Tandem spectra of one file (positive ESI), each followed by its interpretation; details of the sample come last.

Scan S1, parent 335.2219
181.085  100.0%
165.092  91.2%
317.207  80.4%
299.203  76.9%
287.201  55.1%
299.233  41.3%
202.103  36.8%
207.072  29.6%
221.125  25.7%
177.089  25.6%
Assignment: Losses from the precursor: 2 H2O to 299.203. Formula: undetermined. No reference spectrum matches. Elutes at 15.1 min.

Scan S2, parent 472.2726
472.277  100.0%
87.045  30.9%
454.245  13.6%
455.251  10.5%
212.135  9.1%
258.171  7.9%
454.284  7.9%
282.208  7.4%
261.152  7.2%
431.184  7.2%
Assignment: Small ions: 87.045 C4H7O2+. Formula: undetermined. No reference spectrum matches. Elutes at 14.9 min.

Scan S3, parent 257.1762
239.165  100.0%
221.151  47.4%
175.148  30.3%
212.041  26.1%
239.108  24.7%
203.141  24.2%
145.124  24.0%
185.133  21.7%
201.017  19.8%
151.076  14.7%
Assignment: Best ion formula, uncertain: C14H25O4+. A better scan would help confirm this. Confidence 0.80. Elutes at 14.8 min.
Fragment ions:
  239.165 = C14H23O3+ (H2O lost)
  203.141 = C14H19O+ (3 H2O lost)
  185.133 = C14H17+ (H8O4 lost)
  175.148 = C13H19+ (CH6O4 lost)
  145.124 = C8H17O2+

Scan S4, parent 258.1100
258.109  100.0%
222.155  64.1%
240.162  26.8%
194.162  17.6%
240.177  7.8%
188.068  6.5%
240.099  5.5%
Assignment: Best ion formula, uncertain: C13H17NNaO3+. Another ion of the same compound would help confirm this. Elutes at 15.1 min.

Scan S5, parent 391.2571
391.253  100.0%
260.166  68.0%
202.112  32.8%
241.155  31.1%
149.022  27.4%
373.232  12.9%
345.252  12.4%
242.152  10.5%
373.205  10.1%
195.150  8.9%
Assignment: Losses from the precursor: CH2O2 to 345.252. Tentative formulas, best first: C17H35N4O6+ 0.13. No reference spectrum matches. Elutes at 15.0 min.

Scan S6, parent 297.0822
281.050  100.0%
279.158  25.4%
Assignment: Likely siloxane background ion. Confidence 0.95. Elutes at 15.1 min.

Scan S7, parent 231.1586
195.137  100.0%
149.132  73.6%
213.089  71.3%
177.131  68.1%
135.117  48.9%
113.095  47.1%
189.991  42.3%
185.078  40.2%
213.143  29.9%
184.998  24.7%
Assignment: Best ion formula, uncertain: C12H23O4+. Elutes at 15.1 min.

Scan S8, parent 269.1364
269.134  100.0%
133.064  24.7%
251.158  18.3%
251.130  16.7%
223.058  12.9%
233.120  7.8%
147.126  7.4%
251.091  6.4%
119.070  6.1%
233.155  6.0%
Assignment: Small ions: 119.070 C5H11O3+. Formula: undetermined. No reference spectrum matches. Elutes at 14.9 min.

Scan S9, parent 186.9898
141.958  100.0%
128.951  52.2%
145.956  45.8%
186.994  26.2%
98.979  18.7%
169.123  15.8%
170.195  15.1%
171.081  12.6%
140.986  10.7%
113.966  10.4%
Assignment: Likely inorganic or metal-containing ion. Confidence 0.80. Elutes at 15.0 min.

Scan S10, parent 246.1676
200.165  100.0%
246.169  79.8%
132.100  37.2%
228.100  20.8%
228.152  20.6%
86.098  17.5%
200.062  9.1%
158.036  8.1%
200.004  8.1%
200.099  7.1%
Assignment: Best ion formula, uncertain: C12H24NO4+. Class: Carboxylic acids and derivatives. Confidence 0.59. Elutes at 15.1 min.
Fragment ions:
  246.169 = C12H24NO4+ (precursor)
  200.165 = C11H22NO2+ (CH2O2 lost)

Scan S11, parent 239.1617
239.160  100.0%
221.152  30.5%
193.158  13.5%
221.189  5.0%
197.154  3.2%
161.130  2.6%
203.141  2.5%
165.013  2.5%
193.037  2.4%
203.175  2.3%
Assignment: Losses from the precursor: H2O to 221.152, CH2O2 to 193.158. Tentative formulas, best first: C14H23O3+ 0.73; C12H24NaO3+ 0.19. If right, neutral C14H22O3, [M+H]+. Assuming C14H23O3+: fragments: 221.152 C14H21O2+, 203.141 C14H19O+, 197.154 C12H21O2+, 193.158 C13H21O+. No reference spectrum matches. Elutes at 15.1 min.

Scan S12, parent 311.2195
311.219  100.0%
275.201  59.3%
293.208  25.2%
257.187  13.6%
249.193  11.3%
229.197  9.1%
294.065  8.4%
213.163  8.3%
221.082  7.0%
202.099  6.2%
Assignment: C18H31O4+; most likely C18H30O4 as [M+H]+. No structure assigned. A better scan would help confirm this. Confidence 0.73. Elutes at 15.2 min.
Fragment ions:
  311.219 = C18H31O4+ (precursor)
  275.201 = C18H27O2+ (2 H2O lost)
  229.197 = C17H25+ (CH6O4 lost)
  213.163 = C16H21+ (C2H10O4 lost)

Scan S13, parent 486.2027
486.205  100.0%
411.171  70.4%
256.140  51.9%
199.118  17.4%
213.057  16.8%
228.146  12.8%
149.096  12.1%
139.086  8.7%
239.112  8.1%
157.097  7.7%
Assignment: C20H32N5O7S+; most likely C20H31N5O7S as [M+H]+. No structure assigned. Class: Carboxylic acids and derivatives. Confidence 0.85. Elutes at 14.8 min.
Candidates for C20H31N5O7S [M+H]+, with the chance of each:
  COc1cc(C)c(S(=O)(=O)NC(N)=NCCCC(NC(C)=O)C(=O)NCC(=O)O)c(C)c1C (in silico) 0.15
  none of these 0.85
Fragment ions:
  486.205 = C20H32N5O7S+ (precursor)
  411.171 = C18H27N4O5S+ (C2H5NO2 lost)
  228.146 = C9H18N5O2+
  213.057 = C10H13O3S+
  199.118 = C8H15N4O2+
  157.097 = C7H13N2O2+
  149.096 = C10H13O+
  139.086 = C7H11N2O+

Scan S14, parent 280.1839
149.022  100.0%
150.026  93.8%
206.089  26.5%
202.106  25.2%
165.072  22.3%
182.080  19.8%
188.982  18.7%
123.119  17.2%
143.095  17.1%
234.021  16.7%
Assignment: Formula: undetermined. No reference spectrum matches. Elutes at 14.9 min.

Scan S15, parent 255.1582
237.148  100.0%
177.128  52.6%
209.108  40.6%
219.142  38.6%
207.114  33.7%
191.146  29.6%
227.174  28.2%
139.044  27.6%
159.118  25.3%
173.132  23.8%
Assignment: Best ion formula, uncertain: C14H23O4+. Elutes at 15.1 min.

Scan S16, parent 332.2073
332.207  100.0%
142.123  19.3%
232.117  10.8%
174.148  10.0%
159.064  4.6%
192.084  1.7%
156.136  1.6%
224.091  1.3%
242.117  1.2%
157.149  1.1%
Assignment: Best ion formula, uncertain: C16H30NO6+. Confidence 0.83. Elutes at 14.8 min.
Fragment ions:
  332.207 = C16H30NO6+ (precursor)
  232.117 = C10H18NO5+
  174.148 = C9H20NO2+
  142.123 = C8H16NO+

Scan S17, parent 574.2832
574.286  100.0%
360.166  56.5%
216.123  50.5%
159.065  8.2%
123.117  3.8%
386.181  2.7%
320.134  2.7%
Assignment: Best ion formula, uncertain: C27H44NO12+. Confidence 0.78. Elutes at 15.0 min.
Fragment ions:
  574.286 = C27H44NO12+ (precursor)
  386.181 = C18H28NO8+
  360.166 = C16H26NO8+
  320.134 = C13H22NO8+
  216.123 = C10H18NO4+
  159.065 = C7H11O4+
  123.117 = C9H15+

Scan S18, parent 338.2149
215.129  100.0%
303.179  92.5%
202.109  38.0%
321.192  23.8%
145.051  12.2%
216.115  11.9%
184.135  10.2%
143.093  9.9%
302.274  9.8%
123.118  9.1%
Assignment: C15H32NO7+; most likely C15H28O7 as [M+NH4]+. No structure assigned. Elutes at 14.8 min.

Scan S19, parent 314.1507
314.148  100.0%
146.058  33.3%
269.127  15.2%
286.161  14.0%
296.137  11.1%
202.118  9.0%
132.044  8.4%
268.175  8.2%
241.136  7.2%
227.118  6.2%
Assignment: Best ion formula, uncertain: C17H20N3O3+. A better scan would help confirm this. Elutes at 14.7 min.

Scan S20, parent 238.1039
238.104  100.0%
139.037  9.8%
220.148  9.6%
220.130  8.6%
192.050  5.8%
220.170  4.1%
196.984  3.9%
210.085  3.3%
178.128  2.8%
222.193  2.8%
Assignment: Ion formula C10H17NNaO4+; adduct and structure open. Another ion of the same compound would help confirm this. Elutes at 15.1 min.

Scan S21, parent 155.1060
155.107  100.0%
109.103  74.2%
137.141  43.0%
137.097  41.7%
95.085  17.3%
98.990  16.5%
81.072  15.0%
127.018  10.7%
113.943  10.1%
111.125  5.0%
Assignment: C9H15O2+; most likely C9H14O2 as [M+H]+. No structure assigned. A better scan would help confirm this. Confidence 0.91. Elutes at 15.1 min.
Candidates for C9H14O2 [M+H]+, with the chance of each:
  4-methyl-2-propan-2-yl-2,3-dihydropyran-6-one, CC1=CC(=O)OC(C(C)C)C1 0.34
  2-nonen-4-olide, CCCCCC1C=CC(=O)O1 0.14
  2-butan-2-yl-2,3-dihydropyran-6-one, CCC(C)C1CC=CC(=O)O1 0.03
  2-butyl-3-methyl-2H-furan-5-one, CCCCC1OC(=O)C=C1C 0.03
  2-(3-methylcyclohexen-1-yl)acetic acid, CC1C=C(CC(=O)O)CCC1 0.03
  none of these 0.43
Fragment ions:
  155.107 = C9H15O2+ (precursor)
  137.097 = C9H13O+ (H2O lost)
  109.103 = C8H13+ (CH2O2 lost)
  95.085 = C7H11+ (C2H4O2 lost)

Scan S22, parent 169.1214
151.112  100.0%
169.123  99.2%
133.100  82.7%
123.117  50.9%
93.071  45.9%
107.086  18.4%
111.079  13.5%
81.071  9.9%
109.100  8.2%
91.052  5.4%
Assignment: C10H17O2+; most likely C10H16O2 as [M+H]+. No structure assigned. Confidence 0.77. Elutes at 15.1 min.
Fragment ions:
  169.123 = C10H17O2+ (precursor)
  151.112 = C10H15O+ (H2O lost)
  133.100 = C10H13+ (2 H2O lost)
  123.117 = C9H15+ (CH2O2 lost)
  109.100 = C8H13+ (C2H4O2 lost)
  107.086 = C8H11+ (C2H6O2 lost)
  93.071 = C7H9+ (C3H8O2 lost)
  81.071 = C6H9+ (C4H8O2 lost)

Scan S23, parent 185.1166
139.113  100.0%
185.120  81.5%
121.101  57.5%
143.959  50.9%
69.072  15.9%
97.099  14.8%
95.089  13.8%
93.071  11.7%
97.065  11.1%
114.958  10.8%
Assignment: Losses from the precursor: CH2O2 + H2O to 121.101. Small ions: 93.071 C7H9+. Formula: undetermined. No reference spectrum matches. Elutes at 14.8 min.

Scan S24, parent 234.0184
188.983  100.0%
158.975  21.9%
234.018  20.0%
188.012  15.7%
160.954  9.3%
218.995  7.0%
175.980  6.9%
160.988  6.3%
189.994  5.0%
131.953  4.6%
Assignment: Likely inorganic or metal-containing ion. Confidence 0.80. Elutes at 15.1 min.

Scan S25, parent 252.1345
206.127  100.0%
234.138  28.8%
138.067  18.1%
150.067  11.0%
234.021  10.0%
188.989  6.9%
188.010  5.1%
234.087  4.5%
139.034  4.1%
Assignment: Tentative formulas, best first: C12H18N3O3+ 0.76. If right, neutral C12H17N3O3, [M+H]+. Assuming C12H18N3O3+: assigned ions: 206.127 C11H16N3O+, 150.067 C7H8N3O+, 138.067 C6H8N3O+. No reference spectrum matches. Elutes at 15.1 min.

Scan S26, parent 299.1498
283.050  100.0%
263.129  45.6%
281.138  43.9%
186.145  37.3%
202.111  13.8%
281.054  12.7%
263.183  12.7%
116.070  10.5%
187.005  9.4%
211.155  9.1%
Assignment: Losses from the precursor: 2 H2O to 263.129. Small ions: 116.070 C5H10NO2+. Formula: undetermined. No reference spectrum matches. Elutes at 14.9 min.

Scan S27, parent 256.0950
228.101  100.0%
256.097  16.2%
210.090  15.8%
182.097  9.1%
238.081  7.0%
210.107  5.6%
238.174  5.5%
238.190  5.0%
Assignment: C15H14NO3+; most likely C15H13NO3 as [M+H]+. No structure assigned. A better scan would help confirm this. Confidence 0.76. Elutes at 15.2 min.
Fragment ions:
  256.097 = C15H14NO3+ (precursor)
  228.101 = C14H14NO2+ (CO lost)
  210.090 = C14H12NO+ (CH2O2 lost)
  182.097 = C13H12N+ (C2H2O3 lost)

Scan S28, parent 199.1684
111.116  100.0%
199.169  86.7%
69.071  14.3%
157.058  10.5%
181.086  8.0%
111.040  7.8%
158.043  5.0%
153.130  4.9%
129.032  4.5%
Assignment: C12H23O2+; most likely C12H22O2 as [M+H]+. No structure assigned. A better scan would help confirm this. Confidence 0.72. Elutes at 15.0 min.
Candidates, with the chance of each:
  1-Octen-3-yl butyrate, C=CC(CCCCC)OC(=O)CCC as [M+H]+ 0.11
  CC(C)C(=O)OCC(C)(C)C(O)C(C)C as [M+H-H2O]+ 0.03
  none of these 0.86
Fragment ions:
  199.169 = C12H23O2+ (precursor)
  111.116 = C8H15+ (C4H8O2 lost)
  69.071 = C5H9+

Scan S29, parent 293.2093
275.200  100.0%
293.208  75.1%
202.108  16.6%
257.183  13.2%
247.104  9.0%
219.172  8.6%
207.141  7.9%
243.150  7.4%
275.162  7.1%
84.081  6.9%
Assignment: Losses from the precursor: H2O to 275.200. Small ions: 84.081 C5H10N+. Tentative formulas, best first: C18H29O3+ 0.49; C13H29N2O5+ 0.09. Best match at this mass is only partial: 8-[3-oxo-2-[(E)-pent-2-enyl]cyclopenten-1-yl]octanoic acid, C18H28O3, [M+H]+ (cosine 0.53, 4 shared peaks). Elutes at 15.1 min.

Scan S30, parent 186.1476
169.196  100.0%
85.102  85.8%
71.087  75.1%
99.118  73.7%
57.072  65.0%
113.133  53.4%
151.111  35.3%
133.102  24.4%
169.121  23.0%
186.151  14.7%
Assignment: Ion formula C10H20NO2+; adduct and structure open. Confidence 0.97. Elutes at 15.2 min.
Fragment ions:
  186.151 = C10H20NO2+ (precursor)
  151.111 = C10H15O+ (H2O + NH3 lost)
  133.102 = C10H13+ (2 H2O + NH3 lost)
  113.133 = C8H17+ (C2H3NO2 lost)
  99.118 = C7H15+ (C3H5NO2 lost)
  85.102 = C6H13+
  71.087 = C5H11+

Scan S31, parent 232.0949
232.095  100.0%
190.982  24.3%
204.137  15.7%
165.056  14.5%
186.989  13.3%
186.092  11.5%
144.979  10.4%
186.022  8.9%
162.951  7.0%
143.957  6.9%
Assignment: Ion formula C11H15NNaO3+; adduct and structure open. Another ion of the same compound would help confirm this. Elutes at 15.1 min.

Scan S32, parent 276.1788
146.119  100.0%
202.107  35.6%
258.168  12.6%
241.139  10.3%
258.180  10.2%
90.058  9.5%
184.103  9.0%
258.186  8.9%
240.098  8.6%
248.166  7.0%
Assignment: C13H26NO5+; most likely C13H25NO5 as [M+H]+. No structure assigned. Class: Carboxylic acids and derivatives. A better scan would help confirm this. Confidence 0.88. Elutes at 14.9 min.
Candidates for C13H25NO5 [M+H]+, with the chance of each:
  CCCCOC(=O)CCNC(=O)C(O)C(C)(C)CO 0.19
  CC(C)COC(=O)CCNC(=O)C(O)C(C)(C)CO 0.18
  none of these 0.63
Fragment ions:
  258.168 = C13H24NO4+ (H2O lost)
  202.107 = C9H16NO4+ (C4H10O lost)
  146.119 = C7H16NO2+

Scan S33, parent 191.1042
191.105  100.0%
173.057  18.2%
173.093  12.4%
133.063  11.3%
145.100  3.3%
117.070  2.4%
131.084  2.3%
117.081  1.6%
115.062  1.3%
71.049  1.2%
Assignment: C10H16NaO2+; most likely C10H16O2 as [M+Na]+. No structure assigned. Another ion of the same compound would help confirm this. Confidence 0.91. Elutes at 15.1 min.
Fragment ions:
  191.105 = C10H16NaO2+ (precursor)
  173.093 = C10H14NaO+ (H2O lost)
  133.063 = C7H10NaO+ (C3H6O lost)
  117.070 = C9H9+ (CH7NaO2 lost)
  71.049 = C4H7O+

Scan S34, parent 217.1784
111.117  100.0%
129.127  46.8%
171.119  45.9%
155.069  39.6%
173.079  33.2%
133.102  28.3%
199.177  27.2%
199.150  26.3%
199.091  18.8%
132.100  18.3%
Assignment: C12H25O3+; most likely C12H24O3 as [M+H]+. No structure assigned. Elutes at 15.1 min.

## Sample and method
Species: Aspergillus sydowii
Acquired on: TripleTOF 5600
Study design: Aspergillus sydowii was grown at optimal (1 M) and saturated (5.13 M) NaCl to study the metabolome under hypersaline stress. Culture supernatants were compared with their matching salt media controls without the fungus.
Sample metadata: method: TripleTOF 5600+ positive, Phenyl-Hexyl nanoLC; material: culture supernatant; treatment: 1 M NaCl (optimal); time: 4 days; strain: EXF-12860
Title: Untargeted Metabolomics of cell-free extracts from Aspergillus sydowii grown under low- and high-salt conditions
Tags: untargeted metabolomics, exometabolome, aspergillus
Repository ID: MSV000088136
